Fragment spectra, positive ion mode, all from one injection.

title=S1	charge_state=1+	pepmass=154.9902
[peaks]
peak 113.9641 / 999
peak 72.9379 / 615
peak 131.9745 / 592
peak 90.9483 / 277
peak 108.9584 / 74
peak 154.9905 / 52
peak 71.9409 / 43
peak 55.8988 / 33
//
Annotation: Reads as inorganic or metal-containing ion. tR 524 s.

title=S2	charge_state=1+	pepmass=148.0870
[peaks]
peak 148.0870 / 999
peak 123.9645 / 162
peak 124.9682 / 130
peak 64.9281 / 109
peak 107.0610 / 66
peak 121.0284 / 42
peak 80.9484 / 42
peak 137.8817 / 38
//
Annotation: Tentative composition C8H10N3+. tR 549 s.

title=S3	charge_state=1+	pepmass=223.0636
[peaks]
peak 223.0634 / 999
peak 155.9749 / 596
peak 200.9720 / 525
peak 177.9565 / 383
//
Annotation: Reads as metal adduct ion. tR 527 s.

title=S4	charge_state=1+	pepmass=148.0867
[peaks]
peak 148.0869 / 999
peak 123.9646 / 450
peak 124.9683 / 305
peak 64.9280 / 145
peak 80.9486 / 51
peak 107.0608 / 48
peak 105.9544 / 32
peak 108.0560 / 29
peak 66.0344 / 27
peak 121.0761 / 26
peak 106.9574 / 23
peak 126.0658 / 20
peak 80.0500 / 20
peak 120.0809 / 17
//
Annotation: Tentative composition C8H10N3+. tR 706 s.

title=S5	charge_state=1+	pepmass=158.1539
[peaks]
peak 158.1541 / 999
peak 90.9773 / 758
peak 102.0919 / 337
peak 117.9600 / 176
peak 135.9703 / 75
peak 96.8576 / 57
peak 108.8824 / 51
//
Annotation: C9H20NO+; most likely C9H19NO as [M+H]+. No structure assigned. tR 543 s.

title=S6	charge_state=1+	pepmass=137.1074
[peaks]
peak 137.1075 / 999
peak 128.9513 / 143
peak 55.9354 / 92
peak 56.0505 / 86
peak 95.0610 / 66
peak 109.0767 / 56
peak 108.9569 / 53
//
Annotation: Composition C8H13N2+; not identified further. This scan alone may not settle the call. tR 531 s.

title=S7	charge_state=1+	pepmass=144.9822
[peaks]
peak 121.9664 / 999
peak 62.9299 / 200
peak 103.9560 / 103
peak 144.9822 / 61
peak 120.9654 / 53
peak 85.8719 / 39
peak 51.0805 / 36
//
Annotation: Reads as inorganic or metal-containing ion. tR 672 s.

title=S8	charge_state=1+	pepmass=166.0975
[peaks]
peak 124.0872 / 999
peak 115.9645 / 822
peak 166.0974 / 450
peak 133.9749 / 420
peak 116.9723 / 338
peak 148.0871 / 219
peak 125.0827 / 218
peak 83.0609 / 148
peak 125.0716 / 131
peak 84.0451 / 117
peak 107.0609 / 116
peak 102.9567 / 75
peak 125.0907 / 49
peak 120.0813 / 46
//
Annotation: Composition C8H12N3O+; not identified further. This scan alone may not settle the call. tR 536 s.

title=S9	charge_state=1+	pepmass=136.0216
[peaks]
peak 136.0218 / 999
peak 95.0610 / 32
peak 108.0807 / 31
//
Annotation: Tentative composition C7H6NS+. This scan alone may not settle the call. tR 565 s.

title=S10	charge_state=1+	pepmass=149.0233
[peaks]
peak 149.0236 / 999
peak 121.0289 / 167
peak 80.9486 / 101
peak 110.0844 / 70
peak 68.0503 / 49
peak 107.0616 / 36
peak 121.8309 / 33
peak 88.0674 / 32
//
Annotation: Tentative composition C8H5O3+. tR 539 s.

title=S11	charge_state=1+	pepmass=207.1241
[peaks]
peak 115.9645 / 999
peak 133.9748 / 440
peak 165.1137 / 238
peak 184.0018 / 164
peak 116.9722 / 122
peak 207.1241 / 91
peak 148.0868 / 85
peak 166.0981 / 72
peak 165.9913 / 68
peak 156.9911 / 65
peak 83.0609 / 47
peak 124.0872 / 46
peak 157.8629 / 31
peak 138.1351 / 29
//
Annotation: Composition C10H15N4O+; not identified further. This ion alone may not settle the call. Some main peaks are unassigned, so the spectrum may be mixed. tR 536 s.

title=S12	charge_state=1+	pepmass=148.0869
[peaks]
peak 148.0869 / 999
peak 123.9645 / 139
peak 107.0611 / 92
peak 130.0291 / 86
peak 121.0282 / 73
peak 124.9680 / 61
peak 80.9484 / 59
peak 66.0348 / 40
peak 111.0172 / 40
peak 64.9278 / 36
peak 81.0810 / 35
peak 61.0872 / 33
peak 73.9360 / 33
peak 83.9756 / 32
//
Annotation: Tentative composition C8H10N3+. tR 519 s.

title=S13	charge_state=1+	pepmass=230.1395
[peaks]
peak 230.1402 / 999 (precursor)
peak 148.0869 / 258 (C8H10N3+ (C4H6N2 lost))
peak 189.1134 / 127 (C10H13N4+ (C2H3N lost))
peak 145.9672 / 48
peak 147.8719 / 47
peak 51.9133 / 41
//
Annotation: Composition C12H16N5+; not identified further. This scan alone may not settle the call. tR 705 s.

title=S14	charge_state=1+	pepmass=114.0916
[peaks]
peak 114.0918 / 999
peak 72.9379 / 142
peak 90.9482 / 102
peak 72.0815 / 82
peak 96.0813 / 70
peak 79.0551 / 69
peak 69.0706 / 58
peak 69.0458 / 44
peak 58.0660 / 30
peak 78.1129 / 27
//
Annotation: Composition C6H12NO+; not identified further. tR 545 s.

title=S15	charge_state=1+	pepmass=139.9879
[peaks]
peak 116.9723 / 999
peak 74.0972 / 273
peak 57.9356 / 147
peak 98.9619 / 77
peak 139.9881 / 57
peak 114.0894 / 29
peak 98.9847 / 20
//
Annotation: Reads as inorganic or metal-containing ion. tR 512 s.

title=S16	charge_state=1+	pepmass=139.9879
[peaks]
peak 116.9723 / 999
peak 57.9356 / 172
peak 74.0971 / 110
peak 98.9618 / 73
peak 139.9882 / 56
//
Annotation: Reads as inorganic or metal-containing ion. This scan alone may not settle the call. tR 542 s.

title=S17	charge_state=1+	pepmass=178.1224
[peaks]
peak 178.1227 / 999 (precursor)
peak 119.0494 / 465 (C8H7O+ (C3H9N lost))
peak 58.0660 / 240 (C3H8N+)
peak 155.9748 / 126
peak 91.0548 / 123 (C7H7+ (C4H9NO lost))
peak 136.0868 / 43
peak 137.1072 / 37
peak 161.1077 / 30
peak 120.0531 / 21
peak 132.9590 / 20
peak 137.0822 / 18
peak 138.0921 / 17
peak 59.0739 / 16
peak 150.1023 / 16
//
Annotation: C11H16NO+; most likely C11H16NO as [M]+. No structure assigned. tR 707 s.
Candidates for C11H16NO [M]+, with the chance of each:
trimethyl(phenacyl)azanium, C[N+](C)(C)CC(=O)c1ccccc1 0.15
(2-formylphenyl)methyl-trimethylazanium, C[N+](C)(C)Cc1ccccc1C=O 0.13
(4-formylphenyl)methyl-trimethylazanium, C[N+](C)(C)Cc1ccc(C=O)cc1 0.04
something else 0.68

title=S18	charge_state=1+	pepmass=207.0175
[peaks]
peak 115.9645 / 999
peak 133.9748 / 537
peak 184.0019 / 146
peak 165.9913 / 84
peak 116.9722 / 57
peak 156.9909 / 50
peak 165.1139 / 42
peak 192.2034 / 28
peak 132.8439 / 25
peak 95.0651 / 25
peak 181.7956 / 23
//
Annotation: Reads as inorganic or metal-containing ion. This scan alone may not settle the call. tR 577 s.

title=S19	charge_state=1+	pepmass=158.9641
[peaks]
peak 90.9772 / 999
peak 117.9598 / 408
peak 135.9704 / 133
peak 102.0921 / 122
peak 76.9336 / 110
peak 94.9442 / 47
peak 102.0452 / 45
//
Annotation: Reads as inorganic or metal-containing ion. tR 515 s.

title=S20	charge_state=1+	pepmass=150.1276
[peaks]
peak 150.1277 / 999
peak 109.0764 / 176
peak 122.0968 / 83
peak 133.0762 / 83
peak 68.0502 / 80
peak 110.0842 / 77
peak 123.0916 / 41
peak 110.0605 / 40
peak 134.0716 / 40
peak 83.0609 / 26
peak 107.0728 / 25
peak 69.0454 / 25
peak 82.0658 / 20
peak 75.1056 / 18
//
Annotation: Composition C10H16N+; not identified further. tR 705 s.

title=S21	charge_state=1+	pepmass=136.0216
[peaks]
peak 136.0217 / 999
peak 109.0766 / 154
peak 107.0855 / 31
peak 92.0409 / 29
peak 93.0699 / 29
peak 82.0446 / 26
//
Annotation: No confident match or formula. tR 534 s.

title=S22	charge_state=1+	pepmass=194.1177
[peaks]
peak 194.1172 / 999 (precursor)
peak 135.0444 / 679 (C8H7O2+ (C3H9N lost))
peak 58.0660 / 183 (C3H8N+)
peak 111.9694 / 44
peak 159.9435 / 42
peak 71.0970 / 33
//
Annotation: [M]+ of C11H16NO2; best candidate, uncertain: (4-carboxyphenyl)methyl-trimethylazanium, C[N+](C)(C)Cc1ccc(C(=O)O)cc1. tR 536 s.
Candidates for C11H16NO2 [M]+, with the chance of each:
(4-carboxyphenyl)methyl-trimethylazanium, C[N+](C)(C)Cc1ccc(C(=O)O)cc1 0.58
(3-carboxyphenyl)methyl-trimethylazanium, C[N+](C)(C)Cc1cccc(C(=O)O)c1 0.06
something else 0.36

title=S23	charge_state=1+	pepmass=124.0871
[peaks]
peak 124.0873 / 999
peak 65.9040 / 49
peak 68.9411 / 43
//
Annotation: Composition C6H10N3+; not identified further. This scan alone may not settle the call. tR 678 s.

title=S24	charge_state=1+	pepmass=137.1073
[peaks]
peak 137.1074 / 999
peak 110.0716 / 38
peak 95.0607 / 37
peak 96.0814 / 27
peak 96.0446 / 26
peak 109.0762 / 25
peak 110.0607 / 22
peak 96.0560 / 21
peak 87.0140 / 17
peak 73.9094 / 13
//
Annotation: Composition C8H13N2+; not identified further. This scan alone may not settle the call. tR 705 s.

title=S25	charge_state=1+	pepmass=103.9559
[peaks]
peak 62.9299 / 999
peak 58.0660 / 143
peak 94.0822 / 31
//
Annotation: Reads as inorganic or metal-containing ion. This scan alone may not settle the call. tR 548 s.

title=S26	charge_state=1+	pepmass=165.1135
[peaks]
peak 124.0872 / 999 (C6H10N3+ (C2H3N lost))
peak 115.9645 / 977
peak 148.0870 / 605 (C8H10N3+ (NH3 lost))
peak 165.1137 / 584 (precursor)
peak 107.0608 / 381 (C6H7N2+ (C2H6N2 lost))
peak 83.0610 / 378 (C4H7N2+ (C4H6N2 lost))
peak 133.9749 / 378
peak 116.9722 / 326
peak 125.0824 / 110 (C5H9N4+ (C3H4 lost))
peak 148.0755 / 78
peak 84.0452 / 76
peak 123.0911 / 62 (C7H11N2+ (CH2N2 lost))
peak 156.9906 / 61
peak 125.0716 / 60
//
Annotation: Tentative composition C8H13N4+. tR 534 s.

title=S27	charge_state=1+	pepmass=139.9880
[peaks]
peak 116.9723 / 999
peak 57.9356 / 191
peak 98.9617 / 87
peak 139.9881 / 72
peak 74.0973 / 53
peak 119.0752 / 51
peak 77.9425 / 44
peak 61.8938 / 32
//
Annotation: Reads as inorganic or metal-containing ion. This scan alone may not settle the call. tR 693 s.

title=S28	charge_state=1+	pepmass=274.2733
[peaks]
peak 274.2742 / 999 (precursor)
peak 256.2640 / 82 (C16H34NO+ (H2O lost))
peak 88.0760 / 64 (C4H10NO+)
peak 106.0865 / 52 (C4H12NO2+)
peak 197.8285 / 46
peak 81.9360 / 39
peak 60.9587 / 39
peak 68.9634 / 36
//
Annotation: Tentatively Lauryldiethanolamine, CCCCCCCCCCCCN(CCO)CCO or a related isomer (C16H35NO2, [M+H]+). tR 706 s.
Candidates, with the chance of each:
Lauryldiethanolamine, CCCCCCCCCCCCN(CCO)CCO as [M+H]+ 0.62
Palmitic acid, CCCCCCCCCCCCCCCC(=O)O as [M+NH4]+ 0.07
something else 0.31

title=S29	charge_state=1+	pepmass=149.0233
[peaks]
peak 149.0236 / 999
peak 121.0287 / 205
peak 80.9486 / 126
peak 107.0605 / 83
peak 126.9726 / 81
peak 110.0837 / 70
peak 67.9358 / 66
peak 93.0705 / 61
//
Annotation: Tentative composition C8H5O3+. tR 508 s.

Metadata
Organism or sample type: Rattus norvegicus
Mass spectrometer: Q Exactive
Study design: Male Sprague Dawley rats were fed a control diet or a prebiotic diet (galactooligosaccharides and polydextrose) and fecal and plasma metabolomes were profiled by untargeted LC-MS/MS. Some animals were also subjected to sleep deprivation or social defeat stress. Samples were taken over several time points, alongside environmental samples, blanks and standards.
This injection: material: feces; treatment: control diet; strain: Sprague Dawley; sleep: ad libitum; latitude and longitude as deposited: 42.06 N, 87.67 W; method: C18 reverse phase, positive mode, Q Exactive; time: time point 4; extract: methanol-water methanol-water (1:1)
Project: ONR Primary - Stool and Plasma
Accession: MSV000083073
